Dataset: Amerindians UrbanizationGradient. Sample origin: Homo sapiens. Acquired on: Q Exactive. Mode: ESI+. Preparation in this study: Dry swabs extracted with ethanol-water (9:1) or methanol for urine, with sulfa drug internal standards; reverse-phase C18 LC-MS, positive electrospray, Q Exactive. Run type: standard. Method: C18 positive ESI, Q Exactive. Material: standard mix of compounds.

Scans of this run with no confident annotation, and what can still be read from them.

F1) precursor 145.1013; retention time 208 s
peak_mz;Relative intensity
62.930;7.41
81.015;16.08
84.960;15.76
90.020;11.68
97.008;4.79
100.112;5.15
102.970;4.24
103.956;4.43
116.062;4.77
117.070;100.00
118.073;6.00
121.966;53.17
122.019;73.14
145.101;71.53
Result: Ion formula C11H13+; adduct and structure open. This scan alone may not settle the call.

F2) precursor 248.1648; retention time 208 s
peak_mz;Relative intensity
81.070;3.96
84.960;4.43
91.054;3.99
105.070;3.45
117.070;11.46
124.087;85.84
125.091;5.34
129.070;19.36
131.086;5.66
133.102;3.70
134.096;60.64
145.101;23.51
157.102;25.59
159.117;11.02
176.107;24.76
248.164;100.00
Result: Likely formula C15H21NO2 ([M+H]+, ion C15H22NO2+). (p = 0.71).
Assigned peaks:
248.164 = C15H22NO2+ precursor
176.107 = C11H14NO+ (C4H8O lost)
159.117 = C12H15+ (C3H7NO2 lost)
157.102 = C12H13+ (C3H9NO2 lost)
145.101 = C11H13+
134.096 = C9H12N+
133.102 = C10H13+
131.086 = C10H11+
129.070 = C10H9+
117.070 = C9H9+
105.070 = C8H9+
91.054 = C7H7+
81.070 = C6H9+

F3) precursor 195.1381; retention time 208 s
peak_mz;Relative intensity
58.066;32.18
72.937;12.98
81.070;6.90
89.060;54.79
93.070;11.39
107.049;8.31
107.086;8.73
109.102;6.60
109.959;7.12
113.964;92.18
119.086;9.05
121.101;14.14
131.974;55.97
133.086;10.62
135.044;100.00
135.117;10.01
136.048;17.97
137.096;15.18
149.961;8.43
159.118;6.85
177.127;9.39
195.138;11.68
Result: Ion formula C12H19O2+; adduct and structure open. This scan alone may not settle the call. Some main peaks are unassigned, so the spectrum may be mixed.

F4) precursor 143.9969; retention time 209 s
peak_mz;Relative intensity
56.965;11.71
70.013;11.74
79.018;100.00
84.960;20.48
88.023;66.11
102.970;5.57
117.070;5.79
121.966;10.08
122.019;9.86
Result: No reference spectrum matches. No formula scored well. By mass alone: 79.018 C5H3O+.

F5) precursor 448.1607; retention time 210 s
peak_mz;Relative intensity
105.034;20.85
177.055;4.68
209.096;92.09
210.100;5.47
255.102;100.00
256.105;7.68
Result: Likely Ketoprofen glucuronide, CC(C(=O)OC1OC(C(=O)O)C(O)C(O)C1O)c1cccc(C(=O)c2ccccc2)c1 or a close isomer (C22H22O9, [M+NH4]+). Likely class: Benzene and substituted derivatives. (p = 0.75).
Assigned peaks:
255.102 = C16H15O3+
209.096 = C15H13O+
177.055 = C10H9O3+
105.034 = C7H5O+
Possible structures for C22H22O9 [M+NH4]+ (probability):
Ketoprofen glucuronide, CC(C(=O)OC1OC(C(=O)O)C(O)C(O)C1O)c1cccc(C(=O)c2ccccc2)c1 0.75
CC(C(=O)OC1C(O)OC(C(=O)O)C(O)C1O)c1cccc(C(=O)c2ccccc2)c1 0.05
not listed 0.20

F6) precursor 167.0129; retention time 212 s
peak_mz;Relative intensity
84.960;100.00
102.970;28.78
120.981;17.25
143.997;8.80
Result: Likely inorganic or metal-containing ion. (p = 0.80)

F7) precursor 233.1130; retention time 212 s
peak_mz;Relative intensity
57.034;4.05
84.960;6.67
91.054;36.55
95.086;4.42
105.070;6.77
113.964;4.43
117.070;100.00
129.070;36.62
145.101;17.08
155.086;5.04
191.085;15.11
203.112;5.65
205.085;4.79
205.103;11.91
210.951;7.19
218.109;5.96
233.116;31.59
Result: Tentative composition C9H17N2O5+. The call may need more than this one scan.

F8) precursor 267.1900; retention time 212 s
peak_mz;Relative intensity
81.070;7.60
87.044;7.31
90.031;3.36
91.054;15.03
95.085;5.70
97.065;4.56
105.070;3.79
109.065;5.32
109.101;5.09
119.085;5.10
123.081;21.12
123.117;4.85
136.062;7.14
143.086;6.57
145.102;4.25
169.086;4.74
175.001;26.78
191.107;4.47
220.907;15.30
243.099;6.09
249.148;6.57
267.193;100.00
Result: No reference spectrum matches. No formula scored well. By mass alone: 123.117 C9H15+, 119.085 C9H11+, 109.101 C8H13+, 105.070 C8H9+, 95.085 C7H11+, 91.054 C7H7+, 81.070 C6H9+.

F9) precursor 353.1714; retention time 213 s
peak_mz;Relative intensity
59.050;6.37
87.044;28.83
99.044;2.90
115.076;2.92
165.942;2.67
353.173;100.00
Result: Tentatively COc1ccc(NC(C)=O)cc1N(CCOC(C)=O)CCOC(C)=O (C17H24N2O6, [M+H]+). (p = 0.53).
Assigned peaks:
353.173 = C17H25N2O6+ precursor
115.076 = C6H11O2+
99.044 = C5H7O2+
87.044 = C4H7O2+
59.050 = C3H7O+
Possible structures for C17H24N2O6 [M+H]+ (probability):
COc1ccc(NC(C)=O)cc1N(CCOC(C)=O)CCOC(C)=O 0.53
CCCNC(=O)NC(=O)COC(=O)CCCOc1ccc(OC)cc1 0.05
not listed 0.42

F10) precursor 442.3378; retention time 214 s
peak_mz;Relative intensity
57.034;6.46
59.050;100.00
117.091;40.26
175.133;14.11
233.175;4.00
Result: [M+NH4]+ of C21H44O8, probably PPG (7), CC(O)COC(C)COC(C)COC(C)COC(C)COC(C)COC(C)CO. Likely class: Organooxygen compounds. (p = 0.86).
Assigned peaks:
233.175 = C12H25O4+
175.133 = C9H19O3+
117.091 = C6H13O2+
59.050 = C3H7O+
57.034 = C3H5O+
Possible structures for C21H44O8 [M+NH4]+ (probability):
PPG (7), CC(O)COC(C)COC(C)COC(C)COC(C)COC(C)COC(C)CO 0.86
CC(O)COCC(C)OCC(C)OCC(C)OCC(C)OCC(C)OCC(C)O 0.03
not listed 0.11

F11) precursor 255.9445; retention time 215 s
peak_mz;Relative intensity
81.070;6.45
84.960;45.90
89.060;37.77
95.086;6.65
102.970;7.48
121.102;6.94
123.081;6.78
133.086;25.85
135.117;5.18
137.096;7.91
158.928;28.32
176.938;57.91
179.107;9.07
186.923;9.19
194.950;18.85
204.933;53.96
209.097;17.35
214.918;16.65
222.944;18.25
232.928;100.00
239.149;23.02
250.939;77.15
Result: Likely inorganic or metal-containing ion. (p = 0.80)

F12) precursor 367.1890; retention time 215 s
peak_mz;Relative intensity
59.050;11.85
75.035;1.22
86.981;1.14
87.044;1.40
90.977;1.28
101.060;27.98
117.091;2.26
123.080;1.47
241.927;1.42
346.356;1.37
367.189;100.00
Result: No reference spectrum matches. Tentative formulas, best first: C23H27O4+, score 0.22. By mass alone: 117.091 C6H13O2+, 101.060 C5H9O2+, 59.050 C3H7O+.

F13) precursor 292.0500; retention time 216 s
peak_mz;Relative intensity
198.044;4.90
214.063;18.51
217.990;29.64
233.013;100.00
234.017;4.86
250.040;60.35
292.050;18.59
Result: Likely formula C12H15Cl2NO3 ([M+H]+, ion C12H16Cl2NO3+). (p = 0.78).
Assigned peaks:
292.050 = C12H16Cl2NO3+ precursor
250.040 = C10H14Cl2NO2+ (C2H2O lost)
233.013 = C10H11Cl2O2+ (C2H5NO lost)
217.990 = C9H8Cl2O2+•
214.063 = C10H13ClNO2+ (C2H3ClO lost)

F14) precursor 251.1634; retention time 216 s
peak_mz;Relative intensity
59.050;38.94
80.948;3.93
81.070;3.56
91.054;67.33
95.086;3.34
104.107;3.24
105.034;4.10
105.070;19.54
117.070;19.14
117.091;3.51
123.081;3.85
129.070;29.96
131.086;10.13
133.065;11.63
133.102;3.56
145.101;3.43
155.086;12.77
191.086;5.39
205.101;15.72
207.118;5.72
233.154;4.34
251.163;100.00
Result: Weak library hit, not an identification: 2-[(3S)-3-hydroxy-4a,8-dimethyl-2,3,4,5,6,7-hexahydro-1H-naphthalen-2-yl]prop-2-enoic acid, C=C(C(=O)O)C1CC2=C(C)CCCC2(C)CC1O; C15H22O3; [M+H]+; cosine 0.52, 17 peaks. Tentative formulas, best first: C15H23O3+, score 0.77. Under C15H23O3+: fragments: 233.154 C15H21O2+, 155.086 C12H11+, 145.101 C11H13+, 133.102 C10H13+, 133.065 C9H9O+, 131.086 C10H11+, 129.070 C10H9+, 123.081 C8H11O+, 117.091 C6H13O2+, 117.070 C9H9+, 105.070 C8H9+, 105.034 C7H5O+, 95.086 C7H11+, 91.054 C7H7+, 81.070 C6H9+, 59.050 C3H7O+.

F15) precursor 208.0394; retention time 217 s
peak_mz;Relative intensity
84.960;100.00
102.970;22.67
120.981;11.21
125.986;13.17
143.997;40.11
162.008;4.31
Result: Likely calcium adduct ion: CaC7H10N3O2+. (p = 0.80)

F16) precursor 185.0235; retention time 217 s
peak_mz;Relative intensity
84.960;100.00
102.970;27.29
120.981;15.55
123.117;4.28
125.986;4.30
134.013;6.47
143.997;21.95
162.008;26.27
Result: Likely calcium adduct ion: CaC5H9N2O3+. (p = 0.93)

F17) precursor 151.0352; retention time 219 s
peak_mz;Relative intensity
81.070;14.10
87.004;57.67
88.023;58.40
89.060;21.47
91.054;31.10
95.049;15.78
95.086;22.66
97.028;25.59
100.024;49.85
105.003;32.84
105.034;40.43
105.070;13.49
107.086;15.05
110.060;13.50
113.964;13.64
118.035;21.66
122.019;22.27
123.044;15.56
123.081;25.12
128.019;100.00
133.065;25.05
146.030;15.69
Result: Likely magnesium adduct ion: MgC5H7N2O2+. (p = 0.64)

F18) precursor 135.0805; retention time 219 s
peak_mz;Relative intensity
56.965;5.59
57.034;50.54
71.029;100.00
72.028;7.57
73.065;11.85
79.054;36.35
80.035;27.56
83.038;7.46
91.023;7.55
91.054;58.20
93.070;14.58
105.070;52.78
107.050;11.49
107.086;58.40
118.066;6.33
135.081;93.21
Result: Ion formula C9H11O+; adduct and structure open. Possibly formed in the source. (p = 0.98).
Assigned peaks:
135.081 = C9H11O+ precursor
107.086 = C8H11+ (CO lost)
107.050 = C7H7O+ (C2H4 lost)
105.070 = C8H9+ (CH2O lost)
93.070 = C7H9+ (C2H2O lost)
91.054 = C7H7+ (C2H4O lost)
79.054 = C6H7+ (C3H4O lost)
57.034 = C3H5O+ (C6H6 lost)

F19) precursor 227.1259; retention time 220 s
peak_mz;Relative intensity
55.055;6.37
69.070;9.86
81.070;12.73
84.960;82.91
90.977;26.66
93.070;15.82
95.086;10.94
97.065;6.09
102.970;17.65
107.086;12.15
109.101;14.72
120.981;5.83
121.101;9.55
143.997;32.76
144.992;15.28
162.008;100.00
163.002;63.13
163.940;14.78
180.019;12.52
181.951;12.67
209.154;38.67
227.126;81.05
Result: Tentative composition C10H20NaO4+. The call may need more than this one scan. Some main peaks are unassigned, so the spectrum may be mixed.

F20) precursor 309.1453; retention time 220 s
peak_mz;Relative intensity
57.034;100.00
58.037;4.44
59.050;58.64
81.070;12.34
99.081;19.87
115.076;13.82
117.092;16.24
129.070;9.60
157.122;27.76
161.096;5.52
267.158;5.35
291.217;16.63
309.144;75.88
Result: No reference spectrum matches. Tentative formulas, best first: C15H21N2O5+, score 0.30; C13H26O6P+, score 0.12. By mass alone: 129.070 C10H9+, 117.092 C6H13O2+, 115.076 C6H11O2+, 99.081 C6H11O+, 81.070 C6H9+, 59.050 C3H7O+, 57.034 C3H5O+.

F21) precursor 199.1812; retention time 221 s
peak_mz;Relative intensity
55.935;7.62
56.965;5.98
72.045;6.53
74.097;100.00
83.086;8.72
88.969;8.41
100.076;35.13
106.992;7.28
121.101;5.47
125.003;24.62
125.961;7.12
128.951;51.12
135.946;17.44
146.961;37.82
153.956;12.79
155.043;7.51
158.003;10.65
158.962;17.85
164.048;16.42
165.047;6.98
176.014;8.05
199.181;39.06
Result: Tentative composition C11H23N2O+. This scan alone may not settle the call. Some main peaks are unassigned, so the spectrum may be mixed.

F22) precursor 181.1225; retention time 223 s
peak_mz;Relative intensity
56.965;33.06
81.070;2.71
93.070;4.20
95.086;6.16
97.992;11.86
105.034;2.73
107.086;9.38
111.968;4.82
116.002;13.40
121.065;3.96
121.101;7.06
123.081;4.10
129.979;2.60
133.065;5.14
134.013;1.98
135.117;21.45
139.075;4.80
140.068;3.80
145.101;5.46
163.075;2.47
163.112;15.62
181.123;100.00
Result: Ion formula C11H17O2+; adduct and structure open. (p = 1.00).
Assigned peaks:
181.123 = C11H17O2+ precursor
163.112 = C11H15O+ (H2O lost)
145.101 = C11H13+ (2 H2O lost)
139.075 = C8H11O2+ (C3H6 lost)
135.117 = C10H15+ (CH2O2 lost)
133.065 = C9H9O+ (C2H8O lost)
123.081 = C8H11O+ (C3H6O lost)
121.101 = C9H13+ (C2H4O2 lost)
121.065 = C8H9O+ (C3H8O lost)
107.086 = C8H11+ (C3H6O2 lost)
95.086 = C7H11+ (C4H6O2 lost)
93.070 = C7H9+ (C4H8O2 lost)
81.070 = C6H9+
